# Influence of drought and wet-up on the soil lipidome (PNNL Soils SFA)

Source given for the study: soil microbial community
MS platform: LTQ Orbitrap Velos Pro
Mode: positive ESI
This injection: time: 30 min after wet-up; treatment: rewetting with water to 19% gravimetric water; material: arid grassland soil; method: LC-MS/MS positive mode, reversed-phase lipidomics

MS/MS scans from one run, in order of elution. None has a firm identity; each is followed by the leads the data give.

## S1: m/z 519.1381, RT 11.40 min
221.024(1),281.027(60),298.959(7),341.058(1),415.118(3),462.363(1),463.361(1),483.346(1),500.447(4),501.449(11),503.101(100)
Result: Reads as siloxane background ion. A better scan would help confirm this. Confidence 0.93.

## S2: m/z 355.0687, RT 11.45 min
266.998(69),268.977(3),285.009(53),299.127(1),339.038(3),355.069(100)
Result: Reads as siloxane background ion. Confidence 0.95.

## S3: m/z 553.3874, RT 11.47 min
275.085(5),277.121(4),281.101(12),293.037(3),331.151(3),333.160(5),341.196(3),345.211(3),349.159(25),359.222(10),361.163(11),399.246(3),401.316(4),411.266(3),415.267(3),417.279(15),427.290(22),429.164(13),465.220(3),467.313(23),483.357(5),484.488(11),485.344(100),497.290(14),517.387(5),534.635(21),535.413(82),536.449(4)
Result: The ion is C35H53O5+. A better scan would help confirm this. Much of the strong signal is not assigned to this ion.

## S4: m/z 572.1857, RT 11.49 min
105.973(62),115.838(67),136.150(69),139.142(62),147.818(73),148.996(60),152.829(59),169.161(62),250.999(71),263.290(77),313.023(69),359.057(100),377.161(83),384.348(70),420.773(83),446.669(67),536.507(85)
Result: Tentative composition C29H26F3N5NaO3+.

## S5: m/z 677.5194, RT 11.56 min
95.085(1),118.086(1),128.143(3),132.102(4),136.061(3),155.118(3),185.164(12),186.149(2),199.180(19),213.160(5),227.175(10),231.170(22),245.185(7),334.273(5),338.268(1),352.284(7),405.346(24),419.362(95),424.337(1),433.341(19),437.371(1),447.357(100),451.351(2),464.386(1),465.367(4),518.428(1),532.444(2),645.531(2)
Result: Tentative formulas, best first: C36H74N2O7P+, score 0.25; C38H69N4O6+, score 0.11.

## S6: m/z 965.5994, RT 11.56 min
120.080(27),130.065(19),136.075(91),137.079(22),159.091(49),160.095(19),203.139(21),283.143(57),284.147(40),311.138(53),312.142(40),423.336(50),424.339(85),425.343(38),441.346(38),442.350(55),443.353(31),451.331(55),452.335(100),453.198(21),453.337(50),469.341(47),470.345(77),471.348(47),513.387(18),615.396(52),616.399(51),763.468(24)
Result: Low-mass fragments fit 159.091 C10H11N2+, 136.075 C8H10NO+, 130.065 C9H8N+, 120.080 C8H10N+.

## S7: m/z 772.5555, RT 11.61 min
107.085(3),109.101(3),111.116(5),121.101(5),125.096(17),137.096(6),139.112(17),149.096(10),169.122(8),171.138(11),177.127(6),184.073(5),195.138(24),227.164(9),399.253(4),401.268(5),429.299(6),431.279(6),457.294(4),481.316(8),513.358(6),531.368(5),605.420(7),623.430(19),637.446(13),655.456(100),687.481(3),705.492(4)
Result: Low-mass fragments fit 171.138 C10H19O2+, 169.122 C10H17O2+, 149.096 C10H13O+, 139.112 C9H15O+, 137.096 C9H13O+, 125.096 C8H13O+, 121.101 C9H13+.

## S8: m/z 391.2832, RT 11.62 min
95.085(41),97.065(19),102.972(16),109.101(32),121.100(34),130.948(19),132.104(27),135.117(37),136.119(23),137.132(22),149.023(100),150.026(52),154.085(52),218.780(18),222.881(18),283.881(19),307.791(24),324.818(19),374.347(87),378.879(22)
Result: C24H39O4+; most likely C24H38O4 as [M+H]+. No structure assigned. Much of the strong signal is not assigned to this ion.

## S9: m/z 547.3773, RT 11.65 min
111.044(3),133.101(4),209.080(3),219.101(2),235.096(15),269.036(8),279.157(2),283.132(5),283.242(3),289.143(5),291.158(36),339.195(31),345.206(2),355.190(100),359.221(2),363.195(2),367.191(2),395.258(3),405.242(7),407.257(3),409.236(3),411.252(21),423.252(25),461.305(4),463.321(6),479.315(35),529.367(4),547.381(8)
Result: Tentative formulas, best first: C36H51O4+, score 0.88. If C36H51O4+: main product ions: 529.367 C36H49O3+, 479.315 C31H43O4+, 463.321 C31H43O3+, 461.305 C31H41O3+, 423.252 C27H35O4+, 411.252 C26H35O4+, 405.242 C27H33O3+, 355.190 C22H27O4+, 339.195 C22H27O3+, 291.158 C17H23O4+, 289.143 C17H21O4+, 283.132 C18H19O3+, 235.096 C13H15O4+, 133.101 C10H13+. Precursor loses C5H8 to 479.315.

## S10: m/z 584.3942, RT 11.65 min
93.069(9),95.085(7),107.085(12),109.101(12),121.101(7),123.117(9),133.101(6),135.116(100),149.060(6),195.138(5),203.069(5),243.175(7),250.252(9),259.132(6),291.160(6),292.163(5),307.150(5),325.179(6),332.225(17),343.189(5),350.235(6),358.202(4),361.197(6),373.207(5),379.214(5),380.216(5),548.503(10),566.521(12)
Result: Low-mass fragments fit 135.116 C10H15+, 133.101 C10H13+, 123.117 C9H15+, 121.101 C9H13+, 109.101 C8H13+, 107.085 C8H11+, 95.085 C7H11+, 93.069 C7H9+.

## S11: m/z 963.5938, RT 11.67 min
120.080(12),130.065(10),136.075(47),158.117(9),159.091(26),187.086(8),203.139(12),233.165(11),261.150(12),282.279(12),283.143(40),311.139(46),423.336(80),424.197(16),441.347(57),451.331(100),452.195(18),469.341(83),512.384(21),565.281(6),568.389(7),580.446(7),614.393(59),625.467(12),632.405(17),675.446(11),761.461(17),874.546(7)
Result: Low-mass fragments fit 159.091 C10H11N2+, 158.117 C8H16NO2+, 136.075 C8H10NO+, 130.065 C9H8N+, 120.080 C8H10N+.

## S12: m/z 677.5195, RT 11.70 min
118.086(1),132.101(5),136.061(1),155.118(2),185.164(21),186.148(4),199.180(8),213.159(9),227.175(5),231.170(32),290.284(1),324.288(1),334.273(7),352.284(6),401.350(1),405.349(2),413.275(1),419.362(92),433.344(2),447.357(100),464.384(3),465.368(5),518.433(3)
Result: Tentative formulas, best first: C36H74N2O7P+, score 0.20; C38H69N4O6+, score 0.11. Low-mass fragments fit 132.101 C6H14NO2+.

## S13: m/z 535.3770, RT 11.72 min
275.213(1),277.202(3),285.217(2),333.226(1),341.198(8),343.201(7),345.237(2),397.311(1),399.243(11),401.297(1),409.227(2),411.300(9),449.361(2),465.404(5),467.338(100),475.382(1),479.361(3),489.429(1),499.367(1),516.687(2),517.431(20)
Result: Tentative composition C35H51O4+. A better scan would help confirm this. Much of the strong signal is not assigned to this ion.

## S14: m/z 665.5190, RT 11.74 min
114.127(2),132.102(5) [C6H14NO2+],155.117(1),199.180(25) [C11H23N2O+],200.164(3),227.175(9) [C12H23N2O2+],245.186(19) [C12H25N2O3+],308.258(5) [C19H34NO2+],322.242(2),326.269(2),375.334(1),382.262(45),384.324(3),393.347(77) [C24H45N2O2+],421.342(100) [C25H45N2O3+],438.369(2),439.352(9) [C25H47N2O4+],506.430(3),665.517(40) [precursor]
Result: C37H69N4O6+; most likely C37H68N4O6 as [M+H]+. No structure assigned. Likely class: Peptidomimetics. Confidence 0.90.

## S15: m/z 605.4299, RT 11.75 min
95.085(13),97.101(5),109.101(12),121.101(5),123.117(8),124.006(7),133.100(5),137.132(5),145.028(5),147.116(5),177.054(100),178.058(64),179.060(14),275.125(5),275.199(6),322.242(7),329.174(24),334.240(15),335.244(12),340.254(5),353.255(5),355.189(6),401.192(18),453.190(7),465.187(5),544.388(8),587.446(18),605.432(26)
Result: Low-mass fragments fit 137.132 C10H17+, 133.100 C10H13+, 123.117 C9H15+, 121.101 C9H13+, 109.101 C8H13+, 97.101 C7H13+, 95.085 C7H11+.

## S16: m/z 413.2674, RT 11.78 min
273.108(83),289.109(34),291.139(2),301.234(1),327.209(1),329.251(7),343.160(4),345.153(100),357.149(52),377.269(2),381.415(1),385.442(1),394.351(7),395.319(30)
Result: The ion is C26H37O4+. A better scan would help confirm this. Much of the strong signal is not assigned to this ion.

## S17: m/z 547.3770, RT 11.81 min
111.044(4),133.101(4),209.080(3),219.101(2),235.096(13) [C13H15O4+],269.036(11),279.157(2),283.132(5) [C18H19O3+],283.241(3),289.142(4) [C17H21O4+],291.158(35) [C17H23O4+],337.179(3),339.194(30) [C22H27O3+],345.205(2),355.190(100) [C22H27O4+ (C14H24 lost)],359.220(2),393.241(2),395.257(2),405.242(7) [C27H33O3+ (C9H18O lost)],407.257(3),409.236(3),411.252(19) [C26H35O4+ (C10H16 lost)],423.252(23) [C27H35O4+ (C9H16 lost)],461.303(5) [C31H41O3+ (C5H10O lost)],463.320(6) [C31H43O3+ (C5H8O lost)],479.314(37) [C31H43O4+ (C5H8 lost)],529.366(4) [C36H49O3+ (H2O lost)],547.378(10) [precursor]
Result: Tentative composition C36H51O4+. This ion alone may not settle the call. Confidence 0.52.

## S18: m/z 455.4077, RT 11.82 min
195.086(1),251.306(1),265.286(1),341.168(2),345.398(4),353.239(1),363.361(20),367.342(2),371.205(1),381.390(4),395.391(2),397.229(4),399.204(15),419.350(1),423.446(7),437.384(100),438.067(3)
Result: Tentative composition C28H55O4+. A better scan would help confirm this. Much of the strong signal is not assigned to this ion.

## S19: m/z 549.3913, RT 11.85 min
219.101(1),223.096(1),235.096(5) [C13H15O4+],273.148(2),285.148(9) [C18H21O3+],289.143(3),291.159(7) [C17H23O4+],339.195(2),341.211(20) [C22H29O3+],345.205(2),355.190(1),356.195(1),357.205(100) [C22H29O4+ (C14H24 lost)],359.220(1),407.256(1),411.253(6) [C26H35O4+ (C10H18 lost)],413.268(4) [C26H37O4+ (C10H16 lost)],425.268(7) [C27H37O4+ (C9H16 lost)],481.331(3)
Result: Tentative composition C36H53O4+. Likely class: Prenol lipids. Confidence 0.79.
